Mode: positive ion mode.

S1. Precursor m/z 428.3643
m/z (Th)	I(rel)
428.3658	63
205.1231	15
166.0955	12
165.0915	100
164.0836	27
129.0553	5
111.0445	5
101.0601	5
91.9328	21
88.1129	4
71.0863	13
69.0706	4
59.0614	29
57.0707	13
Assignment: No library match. Ranked ion formulas (unconfirmed): C27H46N3O+, score 0.23. Low-mass fragments fit 71.0863 C5H11+, 59.0614 C2H7N2+, 57.0707 C4H9+. It comes off at 8.4 min.

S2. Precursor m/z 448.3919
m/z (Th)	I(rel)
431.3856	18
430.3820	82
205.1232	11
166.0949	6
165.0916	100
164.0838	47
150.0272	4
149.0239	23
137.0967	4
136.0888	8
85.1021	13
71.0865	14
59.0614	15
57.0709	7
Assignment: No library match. Ranked ion formulas (unconfirmed): C27H50N3O2+, score 0.80. The first would be C27H49N3O2 as [M+H]+. If C27H50N3O2+: fragments: 430.3820 C27H48N3O+, 205.1232 C13H17O2+, 165.0916 C10H13O2+, 164.0838 C8H10N3O+, 136.0888 C7H10N3+, 85.1021 C6H13+, 71.0865 C5H11+, 59.0614 C2H7N2+, 57.0709 C4H9+. Precursor loses H2O to 430.3820. It comes off at 10.0 min.

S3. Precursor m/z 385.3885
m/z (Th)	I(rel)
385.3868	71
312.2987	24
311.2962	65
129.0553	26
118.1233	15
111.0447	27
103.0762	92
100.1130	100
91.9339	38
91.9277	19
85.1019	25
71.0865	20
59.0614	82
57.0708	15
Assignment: C24H50NO2+; most likely C24H49NO2 as [M+H]+. No structure assigned. Likely class: Fatty Acyls. What was isolated is the M+1 isotope of that ion. Confidence 0.84. It comes off at 5.9 min.

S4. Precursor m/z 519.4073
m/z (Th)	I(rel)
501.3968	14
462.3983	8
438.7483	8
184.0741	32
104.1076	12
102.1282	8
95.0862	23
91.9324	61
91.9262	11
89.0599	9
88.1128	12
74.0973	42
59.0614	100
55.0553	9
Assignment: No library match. Formula: undetermined. Precursor loses H2O to 501.3968. Low-mass fragments fit 104.1076 C5H14NO+, 102.1282 C6H16N+, 95.0862 C7H11+, 89.0599 C4H9O2+, 88.1128 C5H14N+, 74.0973 C4H12N+, 59.0614 C2H7N2+, 55.0553 C4H7+. It comes off at 6.0 min.

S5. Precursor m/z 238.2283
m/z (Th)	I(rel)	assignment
238.2283	27	C14H28N3+ (precursor)
198.1859	100
193.1709	66	C12H21N2+ (C2H7N lost)
167.1549	25	C10H19N2+ (C4H9N lost)
152.1437	9	C10H18N+ (C4H10N2 lost)
150.1283	45	C10H16N+ (C4H12N2 lost)
148.1126	21
124.1129	13	C8H14N+
122.0973	13	C8H12N+
102.1285	24	C6H16N+
98.0974	10	C6H12N+
89.0606	9
72.0817	10	C4H10N+
70.0661	8	C4H8N+
Assignment: Best ion formula, uncertain: C14H28N3+. This spectrum alone may not be enough to confirm it. Confidence 0.51. It comes off at 6.2 min.

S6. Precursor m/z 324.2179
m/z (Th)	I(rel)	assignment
238.1501	6
205.0860	10
149.0240	100	C8H5O3+
98.0081	5
92.9646	5
91.9312	34
71.0869	5	C5H11+
59.0612	8
57.0709	4	C4H9+
Assignment: C18H30NO4+; most likely C18H26O4 as [M+NH4]+. No structure assigned. Likely class: Benzene and substituted derivatives. Confidence 0.78. It comes off at 8.2 min.
Possible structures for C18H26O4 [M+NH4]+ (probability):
Dipentyl phthalate, CCCCCOC(=O)c1ccccc1C(=O)OCCCCC: 8%
1-O-hexyl 2-O-(2-methylpropyl) benzene-1,2-dicarboxylate, CCCCCCOC(=O)c1ccccc1C(=O)OCC(C)C: 3%
1-O-butyl 2-O-hexyl benzene-1,2-dicarboxylate, CCCCCCOC(=O)c1ccccc1C(=O)OCCCC: 3%
something else: 86%

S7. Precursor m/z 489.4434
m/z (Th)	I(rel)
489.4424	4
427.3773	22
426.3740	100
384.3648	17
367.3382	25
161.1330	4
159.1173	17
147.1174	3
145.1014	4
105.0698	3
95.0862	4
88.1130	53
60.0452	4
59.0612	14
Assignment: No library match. Ranked ion formulas (unconfirmed): C31H57N2O2+, score 0.38. Low-mass fragments fit 88.1130 C5H14N+, 59.0612 C2H7N2+. It comes off at 7.1 min.

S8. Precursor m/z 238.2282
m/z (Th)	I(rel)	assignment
238.2284	23	C14H28N3+ (precursor)
198.1860	98
194.1737	9
193.1708	100	C12H21N2+ (C2H7N lost)
167.1548	17	C10H19N2+ (C4H9N lost)
152.1440	14	C10H18N+ (C4H10N2 lost)
150.1283	60	C10H16N+ (C4H12N2 lost)
148.1126	31
138.1282	7	C9H16N+
124.1128	13	C8H14N+
122.0970	16	C8H12N+
102.1285	20	C6H16N+
98.0973	12	C6H12N+
72.0817	9	C4H10N+
Assignment: Best ion formula, uncertain: C14H28N3+. This spectrum alone may not be enough to confirm it. Confidence 0.54. It comes off at 9.9 min.

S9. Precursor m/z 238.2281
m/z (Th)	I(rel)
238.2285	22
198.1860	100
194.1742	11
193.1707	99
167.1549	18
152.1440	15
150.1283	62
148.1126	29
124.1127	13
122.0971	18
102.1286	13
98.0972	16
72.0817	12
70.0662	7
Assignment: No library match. Formula: undetermined. Precursor loses C2H7N to 193.1707. Low-mass fragments fit 124.1127 C8H14N+, 122.0971 C8H12N+, 102.1286 C6H16N+, 98.0972 C6H12N+, 72.0817 C4H10N+, 70.0662 C4H8N+. It comes off at 9.5 min.

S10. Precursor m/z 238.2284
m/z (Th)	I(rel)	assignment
238.2283	22	C14H28N3+ (precursor)
198.1860	89
194.1743	10
193.1708	100	C12H21N2+ (C2H7N lost)
167.1548	16	C10H19N2+ (C4H9N lost)
152.1439	12	C10H18N+ (C4H10N2 lost)
150.1283	61	C10H16N+ (C4H12N2 lost)
148.1125	27
138.1281	7	C9H16N+
124.1128	13	C8H14N+
122.0971	18	C8H12N+
102.1286	15	C6H16N+
98.0973	13	C6H12N+
72.0817	9	C4H10N+
Assignment: Best ion formula, uncertain: C14H28N3+. This spectrum alone may not be enough to confirm it. Confidence 0.63. It comes off at 8.6 min.

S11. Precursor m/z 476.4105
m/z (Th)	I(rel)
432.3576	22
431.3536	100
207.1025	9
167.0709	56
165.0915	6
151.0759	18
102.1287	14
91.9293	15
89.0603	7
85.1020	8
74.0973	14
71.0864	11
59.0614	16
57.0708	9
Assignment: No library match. Ranked ion formulas (unconfirmed): C30H54NO3+, score 0.58. The first would be C30H53NO3 as [M+H]+. If C30H54NO3+: main product ions: 431.3536 C28H47O3+, 207.1025 C12H15O3+, 167.0709 C9H11O3+, 165.0915 C10H13O2+, 151.0759 C9H11O2+, 102.1287 C6H16N+, 85.1020 C6H13+, 74.0973 C4H12N+, 71.0864 C5H11+, 57.0708 C4H9+. Precursor loses C2H7N to 431.3536. It comes off at 10.1 min.

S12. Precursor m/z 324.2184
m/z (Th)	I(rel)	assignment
313.3799	3
205.0861	11
150.0274	5
149.0240	100	C8H5O3+
91.9317	17
89.0605	3
87.0448	3
86.9296	2
72.0815	6
70.0657	2
59.0612	4
57.0710	3
Assignment: Tentatively 2-O-(3-methylbutyl) 1-O-pentyl benzene-1,2-dicarboxylate, CCCCCOC(=O)c1ccccc1C(=O)OCCC(C)C or a related isomer (C18H26O4, [M+NH4]+). Likely class: Benzene and substituted derivatives. Confidence 0.50. It comes off at 6.0 min.

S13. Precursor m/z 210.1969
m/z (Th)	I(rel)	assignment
210.1976	31	C12H24N3+ (precursor)
193.1711	18	C12H21N2+ (NH3 lost)
165.1391	19	C10H17N2+ (C2H7N lost)
153.1391	13	C9H17N2+ (C3H7N lost)
150.1283	15	C10H16N+ (C2H8N2 lost)
150.0274	16
149.0240	37
139.1236	100	C8H15N2+ (C4H9N lost)
111.0925	10	C6H11N2+ (C6H13N lost)
100.1130	12	C6H14N+
98.0973	11	C6H12N+
88.1130	13	C5H14N+
72.0818	12	C4H10N+
70.0661	10	C4H8N+
Assignment: C12H24N3+; most likely C12H23N3 as [M+H]+. No structure assigned. Confidence 0.83. It comes off at 10.7 min.

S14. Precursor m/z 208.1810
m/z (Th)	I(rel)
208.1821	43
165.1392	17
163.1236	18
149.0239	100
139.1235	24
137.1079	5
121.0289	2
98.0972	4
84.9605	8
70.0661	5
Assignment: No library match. Formula: undetermined. Precursor loses C2H7N to 163.1236. Low-mass fragments fit 70.0661 C4H8N+. It comes off at 10.0 min.

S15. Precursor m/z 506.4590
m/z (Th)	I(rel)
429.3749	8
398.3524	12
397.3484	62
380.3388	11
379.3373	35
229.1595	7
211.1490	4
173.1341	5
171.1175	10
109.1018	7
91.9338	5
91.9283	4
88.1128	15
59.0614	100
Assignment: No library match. Formula: undetermined. Low-mass fragments fit 109.1018 C8H13+, 88.1128 C5H14N+, 59.0614 C2H7N2+. It comes off at 7.1 min.

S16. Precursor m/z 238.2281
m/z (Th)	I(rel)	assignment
238.2280	20	C14H28N3+ (precursor)
198.1860	100
194.1744	8
193.1707	66	C12H21N2+ (C2H7N lost)
167.1548	14	C10H19N2+ (C4H9N lost)
152.1439	11	C10H18N+ (C4H10N2 lost)
150.1283	47	C10H16N+ (C4H12N2 lost)
148.1125	19
124.1127	11	C8H14N+
122.0970	15	C8H12N+
102.1286	16	C6H16N+
98.0973	12	C6H12N+
72.0817	8	C4H10N+
70.0661	8	C4H8N+
Assignment: Best ion formula, uncertain: C14H28N3+. This spectrum alone may not be enough to confirm it. Confidence 0.51. It comes off at 7.6 min.

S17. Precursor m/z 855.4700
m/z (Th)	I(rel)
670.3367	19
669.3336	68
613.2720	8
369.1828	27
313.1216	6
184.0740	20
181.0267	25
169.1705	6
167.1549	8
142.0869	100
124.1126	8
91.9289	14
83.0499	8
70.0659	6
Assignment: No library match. Formula: undetermined. Low-mass fragments fit 169.1705 C10H21N2+, 124.1126 C8H14N+, 70.0659 C4H8N+. It comes off at 5.6 min.

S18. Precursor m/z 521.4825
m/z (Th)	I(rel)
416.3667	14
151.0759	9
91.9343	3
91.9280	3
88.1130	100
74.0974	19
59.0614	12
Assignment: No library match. Ranked ion formulas (unconfirmed): C36H61N2+, score 0.48. Low-mass fragments fit 88.1130 C5H14N+, 74.0974 C4H12N+, 59.0614 C2H7N2+. It comes off at 8.8 min.

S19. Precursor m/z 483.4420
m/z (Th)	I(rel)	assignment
297.2428	25	C18H33O3+
283.2641	78	C18H35O2+
228.2332	100
147.0659	22	C6H11O4+
129.0553	43	C6H9O3+
111.0444	34	C6H7O2+
101.0605	59	C5H9O2+
99.1178	10	C7H15+
89.0604	17
88.0765	11
85.1021	74	C6H13+
71.0865	93	C5H11+
59.0612	18
57.0709	93	C4H9+
Assignment: C30H59O4+; most likely C30H58O4 as [M+H]+. No structure assigned. Likely class: Fatty Acyls. Confidence 0.94. It comes off at 9.7 min.
Possible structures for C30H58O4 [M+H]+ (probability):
bis(10-methylundecyl) hexanedioate, CC(C)CCCCCCCCCOC(=O)CCCCC(=O)OCCCCCCCCCC(C)C: 24%
didodecyl hexanedioate, CCCCCCCCCCCCOC(=O)CCCCC(=O)OCCCCCCCCCCCC: 9%
bis(2-ethyldecyl) hexanedioate, CCCCCCCCC(CC)COC(=O)CCCCC(=O)OCC(CC)CCCCCCCC: 5%
bis(2-butyloctyl) hexanedioate, CCCCCCC(CCCC)COC(=O)CCCCC(=O)OCC(CCCC)CCCCCC: 4%
something else: 58%

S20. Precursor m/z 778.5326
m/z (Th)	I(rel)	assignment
778.5339	26	C42H78NNaO8P+ (precursor)
742.5482	15	C41H77NO8P+ (CHNa lost)
741.5568	26
637.5192	26	C40H70NaO4+
558.4870	34
184.0740	100
146.9826	55	C2H5NaO4P+
125.0004	19
104.1076	21	C5H14NO+
95.0861	21	C7H11+
91.9332	17
86.0973	89	C5H12N+
81.0707	18	C6H9+
67.0551	16	C5H7+
Assignment: Best ion formula, uncertain: C42H78NNaO8P+. Another ion of the same compound would help confirm this. Confidence 0.53. It comes off at 12.5 min.

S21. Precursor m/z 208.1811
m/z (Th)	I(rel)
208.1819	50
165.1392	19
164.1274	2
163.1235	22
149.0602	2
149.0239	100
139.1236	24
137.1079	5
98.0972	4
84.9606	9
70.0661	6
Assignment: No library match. Formula: undetermined. Precursor loses C2H7N to 163.1235. Low-mass fragments fit 139.1236 C8H15N2+, 137.1079 C8H13N2+, 70.0661 C4H8N+. It comes off at 10.5 min.

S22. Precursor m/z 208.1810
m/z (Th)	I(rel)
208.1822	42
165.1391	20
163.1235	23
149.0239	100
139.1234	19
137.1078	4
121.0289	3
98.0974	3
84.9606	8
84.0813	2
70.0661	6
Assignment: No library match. Formula: undetermined. Precursor loses C2H7N to 163.1235. Low-mass fragments fit 70.0661 C4H8N+. It comes off at 11.7 min.

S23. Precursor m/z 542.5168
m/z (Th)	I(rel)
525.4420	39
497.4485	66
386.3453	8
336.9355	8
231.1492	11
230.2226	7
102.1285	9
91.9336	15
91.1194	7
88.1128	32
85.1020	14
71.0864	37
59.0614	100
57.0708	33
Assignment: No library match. Formula: undetermined. Low-mass fragments fit 102.1285 C6H16N+, 88.1128 C5H14N+, 85.1020 C6H13+, 71.0864 C5H11+, 59.0614 C2H7N2+, 57.0708 C4H9+. It comes off at 7.0 min.

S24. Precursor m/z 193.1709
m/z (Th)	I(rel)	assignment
193.1708	64	C12H21N2+ (precursor)
153.1475	8
152.1440	100	C10H18N+ (C2H3N lost)
151.1332	6
150.1283	100	C10H16N+ (C2H5N lost)
148.1127	30	C10H14N+ (C2H7N lost)
138.1284	6	C9H16N+ (C3H5N lost)
137.1077	6	C8H13N2+ (C4H8 lost)
135.0447	30
122.0971	23	C8H12N+ (C4H9N lost)
108.0817	6	C7H10N+ (C5H11N lost)
72.0818	9	C4H10N+
70.0662	6	C4H8N+
58.0661	8	C3H8N+
Assignment: Best ion formula, uncertain: C12H21N2+. Confidence 0.69. It comes off at 5.7 min.

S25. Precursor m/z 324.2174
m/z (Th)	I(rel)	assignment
263.2190	7
239.0621	6
205.0859	8
149.0239	100	C8H5O3+
113.0821	5
99.0123	5
91.9330	31
59.0613	23
57.0708	7	C4H9+
Assignment: C18H30NO4+; most likely C18H26O4 as [M+NH4]+. No structure assigned. Likely class: Benzene and substituted derivatives. Confidence 0.78. It comes off at 9.5 min.
Possible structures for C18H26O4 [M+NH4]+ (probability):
Dipentyl phthalate, CCCCCOC(=O)c1ccccc1C(=O)OCCCCC: 8%
1-O-hexyl 2-O-(2-methylpropyl) benzene-1,2-dicarboxylate, CCCCCCOC(=O)c1ccccc1C(=O)OCC(C)C: 3%
1-O-butyl 2-O-hexyl benzene-1,2-dicarboxylate, CCCCCCOC(=O)c1ccccc1C(=O)OCCCC: 3%
something else: 86%

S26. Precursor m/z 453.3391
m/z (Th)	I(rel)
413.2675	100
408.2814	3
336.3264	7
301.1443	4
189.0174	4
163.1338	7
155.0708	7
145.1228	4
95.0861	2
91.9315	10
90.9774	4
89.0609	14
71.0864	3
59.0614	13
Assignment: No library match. Formula: undetermined. Low-mass fragments fit 163.1338 C8H19O3+, 89.0609 C4H9O2+, 59.0614 C2H7N2+. It comes off at 7.2 min.

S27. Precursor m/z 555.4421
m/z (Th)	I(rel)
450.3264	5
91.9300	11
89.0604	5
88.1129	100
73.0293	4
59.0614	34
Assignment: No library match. Formula: undetermined. Low-mass fragments fit 89.0604 C4H9O2+, 88.1129 C5H14N+, 59.0614 C2H7N2+. It comes off at 9.6 min.

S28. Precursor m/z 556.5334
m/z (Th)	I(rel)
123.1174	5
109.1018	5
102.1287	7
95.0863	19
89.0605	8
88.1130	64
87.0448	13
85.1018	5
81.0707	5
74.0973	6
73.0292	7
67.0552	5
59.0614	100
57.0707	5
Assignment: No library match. Formula: undetermined. Low-mass fragments fit 109.1018 C8H13+, 102.1287 C6H16N+, 95.0863 C7H11+, 89.0605 C4H9O2+, 88.1130 C5H14N+, 87.0448 C4H7O2+, 85.1018 C6H13+, 81.0707 C6H9+, 74.0973 C4H12N+, 73.0292 C3H5O2+, 67.0552 C5H7+, 59.0614 C2H7N2+, 57.0707 C4H9+. It comes off at 5.9 min.

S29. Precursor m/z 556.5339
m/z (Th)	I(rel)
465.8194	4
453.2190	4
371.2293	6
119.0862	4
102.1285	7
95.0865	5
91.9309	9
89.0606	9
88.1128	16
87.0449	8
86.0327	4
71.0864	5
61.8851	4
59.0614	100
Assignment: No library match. Formula: undetermined. Low-mass fragments fit 102.1285 C6H16N+, 95.0865 C7H11+, 89.0606 C4H9O2+, 88.1128 C5H14N+, 87.0449 C4H7O2+, 59.0614 C2H7N2+. It comes off at 7.0 min.

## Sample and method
Source: Homo sapiens
Acquired on: Q-Exactive
Preparation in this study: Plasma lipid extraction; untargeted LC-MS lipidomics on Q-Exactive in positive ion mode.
Material: plasma
Clinical group: normal control
Method: positive mode LC-MS, Q-Exactive
Study: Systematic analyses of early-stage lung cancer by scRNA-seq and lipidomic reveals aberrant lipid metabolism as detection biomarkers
